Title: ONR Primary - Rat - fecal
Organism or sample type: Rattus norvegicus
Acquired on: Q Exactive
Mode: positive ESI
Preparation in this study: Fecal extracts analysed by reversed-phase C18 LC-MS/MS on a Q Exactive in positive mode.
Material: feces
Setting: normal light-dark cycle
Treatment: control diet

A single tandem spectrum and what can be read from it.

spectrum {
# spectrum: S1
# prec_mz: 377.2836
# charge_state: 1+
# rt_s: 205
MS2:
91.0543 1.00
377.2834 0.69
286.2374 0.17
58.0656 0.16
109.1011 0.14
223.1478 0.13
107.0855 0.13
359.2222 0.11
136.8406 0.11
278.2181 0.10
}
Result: Likely formula C27H40O3 ([M+H-2H2O]+, ion C27H37O+). Class: Steroids and steroid derivatives. This scan alone may not settle the call.
Peak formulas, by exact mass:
- 377.2834 C27H37O+ precursor
- 223.1478 C17H19+
- 109.1011 C8H13+
- 107.0855 C8H11+
- 91.0543 C7H7+
Structure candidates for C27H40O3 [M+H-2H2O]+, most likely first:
- 0.32 Calcipotriol, C=C1C(=CC=C2CCCC3(C)C2CCC3C(C)C=CC(O)C2CC2)CC(O)CC1O
- 0.08 C=C1C(=CC=C2CCCC3(C)C(C(C)CC=CC(C)(C)O)=CCC23)CC(O)CC1O
- 0.06 CC(C=CC(O)C1CC1)C1CCC2C3=CC=C4CC(O)CC(O)C4(C)C3CCC21C
- 0.05 CC(=O)C1CCC2C3=CC=C4CC(OC(=O)CCC(C)C)CCC4(C)C3CCC12C
- 0.49 none of these
